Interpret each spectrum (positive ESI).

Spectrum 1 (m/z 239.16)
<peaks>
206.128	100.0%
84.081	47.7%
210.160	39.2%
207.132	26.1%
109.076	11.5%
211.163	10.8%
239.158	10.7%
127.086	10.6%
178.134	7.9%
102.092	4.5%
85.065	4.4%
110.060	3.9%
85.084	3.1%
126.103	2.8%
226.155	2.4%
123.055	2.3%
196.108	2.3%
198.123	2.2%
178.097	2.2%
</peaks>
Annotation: Small ions: 84.081 C5H10N+. Often a marker: 84.081 (lysine or pipecolate immonium); isomers are possible. Observed at 120 s.

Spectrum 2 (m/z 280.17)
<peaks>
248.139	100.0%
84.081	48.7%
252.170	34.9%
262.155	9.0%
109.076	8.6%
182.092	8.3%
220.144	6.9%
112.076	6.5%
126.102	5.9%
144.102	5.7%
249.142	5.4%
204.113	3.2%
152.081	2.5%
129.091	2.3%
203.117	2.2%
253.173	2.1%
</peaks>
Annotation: Small ions: 84.081 C5H10N+. Often a marker: 84.081 (lysine or pipecolate immonium); isomers are possible. Observed at 121 s.

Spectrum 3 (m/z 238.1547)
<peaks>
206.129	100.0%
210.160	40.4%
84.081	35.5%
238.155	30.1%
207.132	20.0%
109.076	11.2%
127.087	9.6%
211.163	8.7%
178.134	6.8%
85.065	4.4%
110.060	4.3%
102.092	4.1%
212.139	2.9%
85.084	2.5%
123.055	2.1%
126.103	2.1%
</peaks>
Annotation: Small ions: 127.087 C6H11N2O+, 109.076 C6H9N2+, 84.081 C5H10N+. Often a marker: 84.081 (lysine or pipecolate immonium); isomers are possible. Observed at 121 s.

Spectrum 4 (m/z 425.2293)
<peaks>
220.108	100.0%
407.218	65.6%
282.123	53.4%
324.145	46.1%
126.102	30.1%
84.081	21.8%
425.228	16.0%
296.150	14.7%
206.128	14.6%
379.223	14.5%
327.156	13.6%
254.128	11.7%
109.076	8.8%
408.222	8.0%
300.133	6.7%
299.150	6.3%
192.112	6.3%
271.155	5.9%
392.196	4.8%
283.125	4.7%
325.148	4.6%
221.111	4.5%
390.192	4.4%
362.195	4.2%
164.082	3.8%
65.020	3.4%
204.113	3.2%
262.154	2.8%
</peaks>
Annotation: Small ions: 109.076 C6H9N2+, 84.081 C5H10N+. Often a marker: 84.081 (lysine or pipecolate immonium); isomers are possible. Observed at 122 s.

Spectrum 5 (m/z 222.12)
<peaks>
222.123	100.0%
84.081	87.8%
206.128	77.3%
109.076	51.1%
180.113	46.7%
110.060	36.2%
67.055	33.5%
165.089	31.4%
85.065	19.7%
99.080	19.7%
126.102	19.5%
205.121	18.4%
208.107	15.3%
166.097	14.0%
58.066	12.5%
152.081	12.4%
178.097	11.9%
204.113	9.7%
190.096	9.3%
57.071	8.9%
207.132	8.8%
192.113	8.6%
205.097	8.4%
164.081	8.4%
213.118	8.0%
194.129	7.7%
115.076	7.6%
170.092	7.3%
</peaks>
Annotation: Small ions: 170.092 C7H12N3O2+, 152.081 C7H10N3O+, 115.076 C6H11O2+, 110.060 C6H8NO+, 109.076 C6H9N2+, 99.080 C6H11O+, 85.065 C5H9O+, 84.081 C5H10N+, 67.055 C5H7+, 58.066 C3H8N+, 57.071 C4H9+. Often a marker: 84.081 (lysine or pipecolate immonium); isomers are possible. Observed at 122 s.

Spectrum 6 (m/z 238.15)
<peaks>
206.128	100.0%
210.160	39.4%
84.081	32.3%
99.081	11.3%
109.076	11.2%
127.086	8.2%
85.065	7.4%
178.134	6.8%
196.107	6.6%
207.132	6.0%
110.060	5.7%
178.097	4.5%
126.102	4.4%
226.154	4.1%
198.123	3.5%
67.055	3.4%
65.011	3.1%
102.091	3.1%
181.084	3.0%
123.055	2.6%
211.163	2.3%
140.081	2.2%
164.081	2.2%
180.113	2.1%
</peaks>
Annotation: Not annotated. Observed at 123 s.

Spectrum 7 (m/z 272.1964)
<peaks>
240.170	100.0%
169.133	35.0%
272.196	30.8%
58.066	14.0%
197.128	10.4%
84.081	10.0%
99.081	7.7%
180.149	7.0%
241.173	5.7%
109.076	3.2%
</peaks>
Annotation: Small ions: 99.081 C6H11O+, 84.081 C5H10N+, 58.066 C3H8N+. Observed at 123 s.

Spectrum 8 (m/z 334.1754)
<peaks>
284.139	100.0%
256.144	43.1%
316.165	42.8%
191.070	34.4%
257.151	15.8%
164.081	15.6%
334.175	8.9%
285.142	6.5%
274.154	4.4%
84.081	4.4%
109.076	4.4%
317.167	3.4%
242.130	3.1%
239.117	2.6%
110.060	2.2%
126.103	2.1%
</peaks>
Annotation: No confident match or formula. Observed at 123 s.

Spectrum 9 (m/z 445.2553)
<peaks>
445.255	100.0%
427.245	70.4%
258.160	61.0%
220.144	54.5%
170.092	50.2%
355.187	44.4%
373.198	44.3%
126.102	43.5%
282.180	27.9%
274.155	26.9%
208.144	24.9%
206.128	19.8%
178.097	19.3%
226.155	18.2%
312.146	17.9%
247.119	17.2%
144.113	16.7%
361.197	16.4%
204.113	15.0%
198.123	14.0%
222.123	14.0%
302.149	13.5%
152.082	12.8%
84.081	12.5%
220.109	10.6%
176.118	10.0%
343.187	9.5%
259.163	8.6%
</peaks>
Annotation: Small ions: 170.092 C7H12N3O2+, 152.082 C7H10N3O+, 144.113 C6H14N3O+, 84.081 C5H10N+. Often a marker: 84.081 (lysine or pipecolate immonium); isomers are possible. Observed at 124 s.

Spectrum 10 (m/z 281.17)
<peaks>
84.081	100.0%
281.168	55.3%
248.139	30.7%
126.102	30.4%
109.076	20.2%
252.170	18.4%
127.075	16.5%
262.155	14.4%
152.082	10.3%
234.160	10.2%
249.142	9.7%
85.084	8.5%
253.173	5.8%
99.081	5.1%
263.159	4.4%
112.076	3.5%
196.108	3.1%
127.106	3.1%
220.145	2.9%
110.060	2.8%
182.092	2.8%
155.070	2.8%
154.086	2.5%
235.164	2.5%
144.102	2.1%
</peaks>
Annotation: Small ions: 152.082 C7H10N3O+, 109.076 C6H9N2+, 99.081 C6H11O+, 84.081 C5H10N+. Often a marker: 84.081 (lysine or pipecolate immonium); isomers are possible. Observed at 124 s.

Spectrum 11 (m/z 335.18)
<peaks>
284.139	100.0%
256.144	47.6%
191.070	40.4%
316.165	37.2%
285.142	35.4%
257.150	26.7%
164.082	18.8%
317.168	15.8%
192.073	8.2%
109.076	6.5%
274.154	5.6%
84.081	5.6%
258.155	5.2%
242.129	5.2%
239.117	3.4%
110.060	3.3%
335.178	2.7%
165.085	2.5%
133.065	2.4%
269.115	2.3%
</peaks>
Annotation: Likely formula C17H23N3O4 ([M+H]+, ion C17H24N3O4+). What was isolated is the M+1 isotope of that ion. (p = 0.77). Observed at 124 s.

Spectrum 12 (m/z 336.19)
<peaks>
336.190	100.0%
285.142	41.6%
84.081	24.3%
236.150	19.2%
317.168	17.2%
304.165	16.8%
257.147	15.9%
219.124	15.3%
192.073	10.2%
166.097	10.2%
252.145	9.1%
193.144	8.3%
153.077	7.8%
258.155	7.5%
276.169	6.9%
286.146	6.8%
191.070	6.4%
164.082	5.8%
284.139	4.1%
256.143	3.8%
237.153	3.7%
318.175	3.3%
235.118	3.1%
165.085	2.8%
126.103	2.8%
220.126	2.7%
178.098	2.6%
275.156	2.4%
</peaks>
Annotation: Small ions: 166.097 C8H12N3O+, 84.081 C5H10N+. Often a marker: 84.081 (lysine or pipecolate immonium); isomers are possible. Observed at 126 s.

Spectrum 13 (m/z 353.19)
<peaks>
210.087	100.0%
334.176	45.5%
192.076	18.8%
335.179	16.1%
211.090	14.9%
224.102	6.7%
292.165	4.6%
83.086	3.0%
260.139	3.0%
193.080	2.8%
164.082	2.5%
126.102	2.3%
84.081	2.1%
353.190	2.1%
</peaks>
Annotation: The ion is C17H26N3O5+. What was isolated is the M+1 isotope of that ion. (p = 0.95). Observed at 126 s.

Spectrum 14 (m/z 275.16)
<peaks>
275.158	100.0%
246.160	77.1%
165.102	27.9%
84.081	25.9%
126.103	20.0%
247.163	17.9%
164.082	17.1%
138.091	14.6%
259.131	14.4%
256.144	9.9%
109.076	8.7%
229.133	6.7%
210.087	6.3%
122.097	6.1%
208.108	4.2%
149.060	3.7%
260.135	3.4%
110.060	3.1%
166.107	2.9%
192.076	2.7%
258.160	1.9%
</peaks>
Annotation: Small ions: 138.091 C8H12NO+, 122.097 C8H12N+, 109.076 C6H9N2+, 84.081 C5H10N+. Often a marker: 84.081 (lysine or pipecolate immonium); isomers are possible. Observed at 127 s.

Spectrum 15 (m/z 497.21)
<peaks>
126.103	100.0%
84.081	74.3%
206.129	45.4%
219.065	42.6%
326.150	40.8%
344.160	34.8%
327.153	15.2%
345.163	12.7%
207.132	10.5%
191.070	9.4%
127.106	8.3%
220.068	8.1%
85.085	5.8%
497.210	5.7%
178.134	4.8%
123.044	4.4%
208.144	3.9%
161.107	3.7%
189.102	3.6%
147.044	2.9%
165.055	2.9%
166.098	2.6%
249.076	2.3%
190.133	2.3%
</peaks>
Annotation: Small ions: 84.081 C5H10N+. Often a marker: 84.081 (lysine or pipecolate immonium); isomers are possible. Observed at 128 s.

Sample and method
Species: Euphorbiaceae
Mass spectrometer: Q-Exactive Plus
Preparation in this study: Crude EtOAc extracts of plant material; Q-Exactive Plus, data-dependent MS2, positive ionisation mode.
Extract: ethyl acetate
Setting: New Caledonia
Method: Q-Exactive Plus, ddMS2, positive mode
Material: plant crude extract
Data set: New Caledonian Euphorbiaceae part1
